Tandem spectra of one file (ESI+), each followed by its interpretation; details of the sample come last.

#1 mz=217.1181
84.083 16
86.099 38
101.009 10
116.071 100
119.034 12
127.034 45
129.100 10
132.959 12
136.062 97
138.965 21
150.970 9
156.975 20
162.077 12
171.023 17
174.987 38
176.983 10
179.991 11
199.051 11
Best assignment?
Ion formula C9H17N2O4+; adduct and structure open. A better scan would help confirm this. Some main peaks are unassigned, so the spectrum may be mixed. Observed at 56 s.

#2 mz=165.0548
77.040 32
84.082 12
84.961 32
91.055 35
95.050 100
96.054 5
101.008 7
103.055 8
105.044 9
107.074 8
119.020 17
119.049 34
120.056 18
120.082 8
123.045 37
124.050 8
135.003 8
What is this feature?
Losses from the precursor: C2H2O to 123.045, CH2O2 to 119.049, C2H2O3 to 91.055. By mass alone: 123.045 C7H7O2+, 120.056 C6H6N3+, 95.050 C6H7O+. Formula: undetermined. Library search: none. Observed at 59 s.

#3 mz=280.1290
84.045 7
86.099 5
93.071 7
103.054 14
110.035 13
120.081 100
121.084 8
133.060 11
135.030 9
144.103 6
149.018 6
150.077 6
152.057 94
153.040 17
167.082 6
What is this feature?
Tentatively Phe-Asn, NC(=O)CC(NC(=O)C(N)Cc1ccccc1)C(=O)O or a related isomer (C13H17N3O4, [M+H]+). (p = 0.69). Observed at 79 s.
Fragment ions: m/z 84.045 C4H6NO+; m/z 103.054 C8H7+; m/z 110.035 C4H4N3O+; m/z 120.081 C8H10N+; m/z 144.103 C7H14NO2+; m/z 150.077 C5H12NO4+; m/z 167.082 C8H11N2O2+
Possible structures for C13H17N3O4 [M+H]+ (probability): Phe-Asn, NC(=O)CC(NC(=O)C(N)Cc1ccccc1)C(=O)O (69%); none of these (31%)

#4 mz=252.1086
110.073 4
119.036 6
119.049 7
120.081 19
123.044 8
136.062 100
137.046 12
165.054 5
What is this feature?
Tentatively Deoxyadenosine, Nc1ncnc2c1ncn2C1CC(O)C(CO)O1 (C10H13N5O3, [M+H]+). (p = 0.57). Observed at 87 s.
Fragment ions: m/z 119.036 C5H3N4+; m/z 120.081 C8H10N+; m/z 123.044 C7H7O2+; m/z 136.062 C5H6N5+; m/z 137.046 C5H5N4O+
Possible structures for C10H13N5O3 [M+H]+ (probability): Deoxyadenosine, Nc1ncnc2c1ncn2C1CC(O)C(CO)O1 (57%); 5'-deoxyadenosine, CC1OC(n2cnc3c(N)ncnc32)C(O)C1O (4%); cordycepin, Nc1ncnc2c1ncn2C1OC(CO)CC1O (4%); none of these (35%)

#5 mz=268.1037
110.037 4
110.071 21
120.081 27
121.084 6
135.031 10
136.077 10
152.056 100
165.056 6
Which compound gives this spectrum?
Tentatively 2'-Deoxyguanosine, N=c1nc(O)c2ncn(C3CC(O)C(CO)O3)c2[nH]1 (C10H13N5O4, [M+H]+). (p = 0.56). Observed at 92 s.
Fragment ions: m/z 110.071 C5H8N3+; m/z 120.081 C8H10N+; m/z 135.031 C5H3N4O+; m/z 136.077 C8H10NO+; m/z 152.056 C5H6N5O+
Possible structures for C10H13N5O4 [M+H]+ (probability): 2'-Deoxyguanosine, N=c1nc(O)c2ncn(C3CC(O)C(CO)O3)c2[nH]1 (56%); Nc1nc(=O)c2ncn(C3OC(CO)CC3O)c2[nH]1 (4%); none of these (40%)

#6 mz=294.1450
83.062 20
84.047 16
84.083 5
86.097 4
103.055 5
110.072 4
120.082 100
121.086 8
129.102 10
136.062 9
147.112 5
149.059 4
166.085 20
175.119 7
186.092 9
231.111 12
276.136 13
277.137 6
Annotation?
Ion formula probably C14H20N3O4+. This ion alone may not settle the call. (p = 0.84). Observed at 191 s.
Fragment ions: m/z 83.062 C4H7N2+; m/z 86.097 C5H12N+; m/z 103.055 C8H7+; m/z 110.072 C5H8N3+; m/z 120.082 C8H10N+; m/z 129.102 C6H13N2O+; m/z 186.092 C12H12NO+; m/z 276.136 C14H18N3O3+

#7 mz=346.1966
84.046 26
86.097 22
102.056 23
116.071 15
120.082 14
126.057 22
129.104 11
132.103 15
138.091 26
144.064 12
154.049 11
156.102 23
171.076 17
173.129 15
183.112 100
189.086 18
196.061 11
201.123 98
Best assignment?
C15H28N3O6+; most likely C15H27N3O6 as [M+H]+. No structure assigned. A better scan would help confirm this. (p = 0.84). Observed at 195 s.
Fragment ions: m/z 86.097 C5H12N+; m/z 102.056 C4H8NO2+; m/z 116.071 C5H10NO2+; m/z 132.103 C6H14NO2+; m/z 138.091 C8H12NO+; m/z 154.049 C7H8NO3+; m/z 156.102 C8H14NO2+; m/z 171.076 C7H11N2O3+; m/z 173.129 C8H17N2O2+; m/z 201.123 C9H17N2O3+
Possible structures for C15H27N3O6 [M+H]+ (probability): Glu-Val-Val, CC(C)C(NC(=O)C(NC(=O)C(N)CCC(=O)O)C(C)C)C(=O)O (30%); none of these (70%)

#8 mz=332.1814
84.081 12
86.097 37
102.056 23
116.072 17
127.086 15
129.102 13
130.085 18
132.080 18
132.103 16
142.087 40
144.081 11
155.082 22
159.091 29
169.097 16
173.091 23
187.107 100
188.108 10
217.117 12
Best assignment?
C14H26N3O6+; most likely C14H25N3O6 as [M+H]+. No structure assigned. (p = 0.88). Observed at 198 s.
Fragment ions: m/z 84.081 C5H10N+; m/z 86.097 C5H12N+; m/z 102.056 C4H8NO2+; m/z 116.072 C5H10NO2+; m/z 129.102 C6H13N2O+; m/z 132.080 C9H10N+; m/z 132.103 C6H14NO2+; m/z 142.087 C7H12NO2+; m/z 144.081 C10H10N+; m/z 155.082 C7H11N2O2+; m/z 159.091 C10H11N2+; m/z 169.097 C8H13N2O2+; m/z 187.107 C8H15N2O3+

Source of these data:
Sample origin: Kyphosus cinerascens
Instrument: maXis
Preparation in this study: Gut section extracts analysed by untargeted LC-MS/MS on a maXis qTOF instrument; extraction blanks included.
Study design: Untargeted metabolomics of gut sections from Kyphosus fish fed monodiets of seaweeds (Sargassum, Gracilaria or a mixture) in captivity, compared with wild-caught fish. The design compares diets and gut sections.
Run details: treatment: wild diet; material: hindgut; setting: wild-caught
Data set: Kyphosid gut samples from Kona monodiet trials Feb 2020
